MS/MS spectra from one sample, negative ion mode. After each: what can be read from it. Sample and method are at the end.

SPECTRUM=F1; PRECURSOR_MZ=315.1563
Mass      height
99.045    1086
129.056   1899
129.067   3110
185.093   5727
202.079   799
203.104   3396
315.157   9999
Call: Composition C14H23N2O6-; not identified further. Likely class: Carboxylic acids and derivatives. A better scan would help confirm this.
Peak formulas, by exact mass: 315.157: precursor | 203.104: C8H15N2O4- | 185.093: C8H13N2O3- | 129.067: C5H9N2O2- | 129.056: C6H9O3- | 99.045: C5H7O2-

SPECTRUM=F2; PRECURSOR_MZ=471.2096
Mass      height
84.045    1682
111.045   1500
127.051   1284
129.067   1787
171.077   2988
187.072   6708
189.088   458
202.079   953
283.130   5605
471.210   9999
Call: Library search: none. Ranked ion formulas (unconfirmed): C20H31N4O9- (score 0.57, explains 100%). Top candidate: [M-H]- of C20H32N4O9. Assuming C20H31N4O9-: main product ions: 283.130 C13H19N2O5-, 189.088 C7H13N2O4-, 187.072 C7H11N2O4-, 171.077 C7H11N2O3-, 129.067 C5H9N2O2-, 127.051 C5H7N2O2-, 111.045 C6H7O2-, 84.045 C4H6NO-.

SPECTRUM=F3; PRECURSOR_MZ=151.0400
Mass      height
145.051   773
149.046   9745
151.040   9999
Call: Best ion formula, uncertain: C8H7O3-.

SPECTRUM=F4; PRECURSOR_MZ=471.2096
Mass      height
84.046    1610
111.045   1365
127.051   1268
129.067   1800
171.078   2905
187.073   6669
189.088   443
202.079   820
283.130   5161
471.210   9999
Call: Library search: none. Ranked ion formulas (unconfirmed): C20H31N4O9- (score 0.57, explains 100%). Top candidate: [M-H]- of C20H32N4O9. Assuming C20H31N4O9-: main product ions: 283.130 C13H19N2O5-, 189.088 C7H13N2O4-, 187.073 C7H11N2O4-, 171.078 C7H11N2O3-, 129.067 C5H9N2O2-, 127.051 C5H7N2O2-, 111.045 C6H7O2-, 84.046 C4H6NO-.

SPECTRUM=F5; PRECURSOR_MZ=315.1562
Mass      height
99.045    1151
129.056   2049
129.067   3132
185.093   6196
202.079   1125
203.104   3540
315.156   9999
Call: Composition C14H23N2O6-; not identified further. Likely class: Carboxylic acids and derivatives. A better scan would help confirm this.
Peak formulas, by exact mass: 315.156: precursor | 203.104: C8H15N2O4- | 185.093: C8H13N2O3- | 129.067: C5H9N2O2- | 129.056: C6H9O3- | 99.045: C5H7O2-

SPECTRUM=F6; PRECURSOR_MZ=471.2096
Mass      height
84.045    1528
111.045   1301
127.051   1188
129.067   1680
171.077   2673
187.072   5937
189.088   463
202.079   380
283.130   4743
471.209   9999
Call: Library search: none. Ranked ion formulas (unconfirmed): C20H31N4O9- (score 0.59, explains 97%). Top candidate: [M-H]- of C20H32N4O9. Assuming C20H31N4O9-: assigned ions: 283.130 C13H19N2O5-, 189.088 C7H13N2O4-, 187.072 C7H11N2O4-, 171.077 C7H11N2O3-, 129.067 C5H9N2O2-, 127.051 C5H7N2O2-, 111.045 C6H7O2-, 84.045 C4H6NO-.

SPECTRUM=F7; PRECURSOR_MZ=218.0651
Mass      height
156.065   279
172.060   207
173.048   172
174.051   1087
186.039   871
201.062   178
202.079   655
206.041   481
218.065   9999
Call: Composition C11H9N2O3-; not identified further. The selected precursor is its M+1 isotope peak.

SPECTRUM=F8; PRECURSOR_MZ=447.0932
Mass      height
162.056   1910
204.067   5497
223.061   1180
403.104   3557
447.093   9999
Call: Best ion formula, uncertain: C21H19O11-. A better scan would help confirm this.

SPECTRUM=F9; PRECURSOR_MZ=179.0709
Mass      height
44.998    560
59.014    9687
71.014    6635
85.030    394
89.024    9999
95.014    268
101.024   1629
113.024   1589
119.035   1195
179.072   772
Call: Best ion formula, uncertain: C10H11O3-.
Peak formulas, by exact mass: 179.072: precursor | 113.024: C5H5O3- (C5H6 lost) | 101.024: C4H5O3- (C6H6 lost) | 89.024: C3H5O3- (C7H6 lost) | 71.014: C3H3O2- | 59.014: C2H3O2- | 44.998: CHO2-

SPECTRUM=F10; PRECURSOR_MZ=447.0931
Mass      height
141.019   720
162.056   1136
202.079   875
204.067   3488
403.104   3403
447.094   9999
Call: Best ion formula, uncertain: C21H19O11-. A better scan would help confirm this.
Peak formulas, by exact mass: 447.094: precursor | 403.104: C20H19O9- (CO2 lost) | 141.019: C6H5O4-

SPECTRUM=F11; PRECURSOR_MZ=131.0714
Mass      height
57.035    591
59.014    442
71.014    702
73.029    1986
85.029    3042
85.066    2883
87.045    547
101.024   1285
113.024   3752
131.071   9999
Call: Composition C6H11O3-; not identified further.
Peak formulas, by exact mass: 131.071: precursor | 101.024: C4H5O3- (C2H6 lost) | 87.045: C4H7O2- (C2H4O lost) | 85.066: C5H9O- (CH2O2 lost) | 85.029: C4H5O2- (C2H6O lost) | 73.029: C3H5O2- (C3H6O lost) | 71.014: C3H3O2- (C3H8O lost) | 59.014: C2H3O2- (C4H8O lost) | 57.035: C3H5O- (C3H6O2 lost)

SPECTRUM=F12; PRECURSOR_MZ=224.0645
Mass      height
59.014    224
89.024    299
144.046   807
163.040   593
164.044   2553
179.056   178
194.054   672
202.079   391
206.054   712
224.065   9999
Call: Composition C11H11O5-; not identified further. The selected precursor is its M+1 isotope peak.

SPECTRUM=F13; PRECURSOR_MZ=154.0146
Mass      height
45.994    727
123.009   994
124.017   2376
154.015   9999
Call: Ion C6H4NO4-, likely [M-H]- of C6H5NO4; structure open.

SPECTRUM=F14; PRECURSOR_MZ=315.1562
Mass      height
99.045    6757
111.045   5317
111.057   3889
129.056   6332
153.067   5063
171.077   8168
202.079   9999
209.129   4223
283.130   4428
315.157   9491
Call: Ion C14H23N2O6-, likely [M-H]- of C14H24N2O6; structure open. Likely class: Carboxylic acids and derivatives.
Possible structures for C14H24N2O6 [M-H]- (probability): COC(=O)C(CCCN(O)C(=O)C=C(C)CCO)NC(C)=O (in silico) (0.10) | other (0.90)
Peak formulas, by exact mass: 315.157: precursor | 283.130: C13H19N2O5- (CH4O lost) | 209.129: C11H17N2O2- | 171.077: C7H11N2O3- | 153.067: C7H9N2O2- | 129.056: C6H9O3- | 111.057: C5H7N2O- | 111.045: C6H7O2- | 99.045: C5H7O2-

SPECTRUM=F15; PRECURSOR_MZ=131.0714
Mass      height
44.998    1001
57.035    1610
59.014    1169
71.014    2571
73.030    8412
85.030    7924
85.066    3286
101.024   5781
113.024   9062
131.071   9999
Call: Composition C6H11O3-; not identified further.
Peak formulas, by exact mass: 131.071: precursor | 101.024: C4H5O3- (C2H6 lost) | 85.066: C5H9O- (CH2O2 lost) | 85.030: C4H5O2- (C2H6O lost) | 73.030: C3H5O2- (C3H6O lost) | 71.014: C3H3O2- (C3H8O lost) | 59.014: C2H3O2- (C4H8O lost) | 57.035: C3H5O- (C3H6O2 lost) | 44.998: CHO2- (C5H10O lost)

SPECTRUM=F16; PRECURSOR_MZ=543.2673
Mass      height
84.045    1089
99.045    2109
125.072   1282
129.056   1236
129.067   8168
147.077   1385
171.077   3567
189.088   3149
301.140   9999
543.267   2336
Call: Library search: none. Ranked ion formulas (unconfirmed): C33H36FN2O4- (score 0.83, explains 100%); C24H39N4O10- (score 0.15, explains 100%). Top candidate: [M-H]- of C33H37FN2O4. Assuming C33H36FN2O4-: assigned ions: 301.140 C22H18F-, 189.088 C7H13N2O4-, 171.077 C7H11N2O3-, 147.077 C5H11N2O3-, 129.067 C5H9N2O2-, 129.056 C6H9O3-, 125.072 C6H9N2O-, 99.045 C5H7O2-, 84.045 C4H6NO-.

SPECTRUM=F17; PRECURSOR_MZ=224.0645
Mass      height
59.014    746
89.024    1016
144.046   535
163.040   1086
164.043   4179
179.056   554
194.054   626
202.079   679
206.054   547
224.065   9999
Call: Composition C11H11O5-; not identified further. The selected precursor is its M+1 isotope peak.

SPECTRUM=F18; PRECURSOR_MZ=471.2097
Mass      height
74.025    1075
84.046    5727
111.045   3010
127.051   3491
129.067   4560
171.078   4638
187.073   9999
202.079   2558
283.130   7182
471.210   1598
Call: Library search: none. Ranked ion formulas (unconfirmed): C20H31N4O9- (score 0.57, explains 100%). Top candidate: [M-H]- of C20H32N4O9. Assuming C20H31N4O9-: fragments: 283.130 C13H19N2O5-, 187.073 C7H11N2O4-, 171.078 C7H11N2O3-, 129.067 C5H9N2O2-, 127.051 C5H7N2O2-, 111.045 C6H7O2-, 84.046 C4H6NO-, 74.025 C2H4NO2-.

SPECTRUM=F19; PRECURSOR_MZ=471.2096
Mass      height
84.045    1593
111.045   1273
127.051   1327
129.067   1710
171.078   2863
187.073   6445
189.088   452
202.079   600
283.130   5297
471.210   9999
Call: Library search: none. Ranked ion formulas (unconfirmed): C20H31N4O9- (score 0.57, explains 100%). Top candidate: [M-H]- of C20H32N4O9. Assuming C20H31N4O9-: assigned ions: 283.130 C13H19N2O5-, 189.088 C7H13N2O4-, 187.073 C7H11N2O4-, 171.078 C7H11N2O3-, 129.067 C5H9N2O2-, 127.051 C5H7N2O2-, 111.045 C6H7O2-, 84.045 C4H6NO-.

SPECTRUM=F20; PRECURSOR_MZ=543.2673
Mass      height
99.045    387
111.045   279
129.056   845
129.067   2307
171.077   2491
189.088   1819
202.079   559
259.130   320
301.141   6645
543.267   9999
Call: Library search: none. Ranked ion formulas (unconfirmed): C24H39N4O10- (score 0.61, explains 100%). Top candidate: [M-H]- of C24H40N4O10. Assuming C24H39N4O10-: main product ions: 301.141 C13H21N2O6-, 259.130 C11H19N2O5-, 189.088 C7H13N2O4-, 171.077 C7H11N2O3-, 129.067 C5H9N2O2-, 129.056 C6H9O3-, 111.045 C6H7O2-, 99.045 C5H7O2-.

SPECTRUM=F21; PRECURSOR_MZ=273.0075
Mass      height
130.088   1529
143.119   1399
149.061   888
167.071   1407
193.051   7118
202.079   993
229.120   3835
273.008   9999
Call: Ion C10H9O7S-, likely [M-H]- of C10H10O7S; structure open.

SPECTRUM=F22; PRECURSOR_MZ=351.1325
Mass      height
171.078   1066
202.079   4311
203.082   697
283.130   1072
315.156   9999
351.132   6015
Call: Best ion formula, uncertain: C14H24ClN2O6-.
Peak formulas, by exact mass: 351.132: precursor | 315.156: C14H23N2O6- (HCl lost) | 283.130: C13H19N2O5- (CH5ClO lost) | 171.078: C7H11N2O3-

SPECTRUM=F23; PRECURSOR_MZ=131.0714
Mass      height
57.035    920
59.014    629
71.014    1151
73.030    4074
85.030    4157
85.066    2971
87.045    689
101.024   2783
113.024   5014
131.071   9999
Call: Composition C6H11O3-; not identified further.
Peak formulas, by exact mass: 131.071: precursor | 101.024: C4H5O3- (C2H6 lost) | 87.045: C4H7O2- (C2H4O lost) | 85.066: C5H9O- (CH2O2 lost) | 85.030: C4H5O2- (C2H6O lost) | 73.030: C3H5O2- (C3H6O lost) | 71.014: C3H3O2- (C3H8O lost) | 59.014: C2H3O2- (C4H8O lost) | 57.035: C3H5O- (C3H6O2 lost)

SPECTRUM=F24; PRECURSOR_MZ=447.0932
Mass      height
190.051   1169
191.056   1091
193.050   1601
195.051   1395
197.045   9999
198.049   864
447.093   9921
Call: Best ion formula, uncertain: C21H19O11-.
Peak formulas, by exact mass: 447.093: precursor | 197.045: C9H9O5- | 195.051: C6H11O7- | 193.050: C10H9O4- | 191.056: C7H11O6-

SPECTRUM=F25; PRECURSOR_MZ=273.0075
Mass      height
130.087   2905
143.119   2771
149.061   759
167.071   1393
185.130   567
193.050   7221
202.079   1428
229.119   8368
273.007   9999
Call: Ion C10H9O7S-, likely [M-H]- of C10H10O7S; structure open.

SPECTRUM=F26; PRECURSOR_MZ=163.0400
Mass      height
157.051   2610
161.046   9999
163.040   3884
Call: Composition C9H7O3-; not identified further. A better scan would help confirm this. Much of the strong signal is not assigned to this ion.

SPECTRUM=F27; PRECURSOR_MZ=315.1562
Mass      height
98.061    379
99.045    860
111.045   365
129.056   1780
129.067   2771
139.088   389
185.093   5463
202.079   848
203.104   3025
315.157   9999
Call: Best ion formula, uncertain: C14H23N2O6-. A better scan would help confirm this.
Peak formulas, by exact mass: 315.157: precursor | 203.104: C8H15N2O4- | 185.093: C8H13N2O3- | 139.088: C7H11N2O- | 129.067: C5H9N2O2- | 129.056: C6H9O3- | 111.045: C6H7O2- | 99.045: C5H7O2- | 98.061: C5H8NO-

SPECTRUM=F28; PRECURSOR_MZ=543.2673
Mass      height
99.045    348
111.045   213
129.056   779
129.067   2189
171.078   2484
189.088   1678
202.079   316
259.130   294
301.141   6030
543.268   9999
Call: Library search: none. Ranked ion formulas (unconfirmed): C24H39N4O10- (score 0.59, explains 97%). Top candidate: [M-H]- of C24H40N4O10. Assuming C24H39N4O10-: fragment formulas: 301.141 C13H21N2O6-, 259.130 C11H19N2O5-, 189.088 C7H13N2O4-, 171.078 C7H11N2O3-, 129.067 C5H9N2O2-, 129.056 C6H9O3-, 99.045 C5H7O2-.

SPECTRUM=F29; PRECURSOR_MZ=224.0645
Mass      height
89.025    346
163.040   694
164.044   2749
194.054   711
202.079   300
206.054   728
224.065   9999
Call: Composition C11H11O5-; not identified further. The selected precursor is its M+1 isotope peak.

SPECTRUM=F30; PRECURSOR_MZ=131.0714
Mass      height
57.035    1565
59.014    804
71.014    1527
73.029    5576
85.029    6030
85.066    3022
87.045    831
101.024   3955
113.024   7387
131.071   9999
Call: Composition C6H11O3-; not identified further.
Peak formulas, by exact mass: 131.071: precursor | 101.024: C4H5O3- (C2H6 lost) | 87.045: C4H7O2- (C2H4O lost) | 85.066: C5H9O- (CH2O2 lost) | 85.029: C4H5O2- (C2H6O lost) | 73.029: C3H5O2- (C3H6O lost) | 71.014: C3H3O2- (C3H8O lost) | 59.014: C2H3O2- (C4H8O lost) | 57.035: C3H5O- (C3H6O2 lost)

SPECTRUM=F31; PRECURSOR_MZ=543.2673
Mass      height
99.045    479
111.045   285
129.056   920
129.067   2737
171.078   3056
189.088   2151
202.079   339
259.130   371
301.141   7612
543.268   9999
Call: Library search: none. Ranked ion formulas (unconfirmed): C24H39N4O10- (score 0.61, explains 100%). Top candidate: [M-H]- of C24H40N4O10. Assuming C24H39N4O10-: fragments: 301.141 C13H21N2O6-, 259.130 C11H19N2O5-, 189.088 C7H13N2O4-, 171.078 C7H11N2O3-, 129.067 C5H9N2O2-, 129.056 C6H9O3-, 99.045 C5H7O2-.

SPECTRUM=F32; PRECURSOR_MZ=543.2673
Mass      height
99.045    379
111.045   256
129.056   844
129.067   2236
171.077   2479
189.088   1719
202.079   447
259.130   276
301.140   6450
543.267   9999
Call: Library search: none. Ranked ion formulas (unconfirmed): C24H39N4O10- (score 0.60, explains 100%). Top candidate: [M-H]- of C24H40N4O10. Assuming C24H39N4O10-: assigned ions: 301.140 C13H21N2O6-, 259.130 C11H19N2O5-, 189.088 C7H13N2O4-, 171.077 C7H11N2O3-, 129.067 C5H9N2O2-, 129.056 C6H9O3-, 99.045 C5H7O2-.

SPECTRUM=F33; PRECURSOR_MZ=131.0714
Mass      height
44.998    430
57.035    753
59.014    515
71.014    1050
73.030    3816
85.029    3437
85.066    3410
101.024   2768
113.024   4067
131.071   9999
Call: Composition C6H11O3-; not identified further.
Peak formulas, by exact mass: 131.071: precursor | 101.024: C4H5O3- (C2H6 lost) | 85.066: C5H9O- (CH2O2 lost) | 85.029: C4H5O2- (C2H6O lost) | 73.030: C3H5O2- (C3H6O lost) | 71.014: C3H3O2- (C3H8O lost) | 59.014: C2H3O2- (C4H8O lost) | 57.035: C3H5O- (C3H6O2 lost) | 44.998: CHO2- (C5H10O lost)

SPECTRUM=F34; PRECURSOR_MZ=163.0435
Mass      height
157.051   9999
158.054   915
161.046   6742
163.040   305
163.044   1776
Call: Composition C6H11O3S-; not identified further. A better scan would help confirm this. Much of the strong signal is not assigned to this ion.
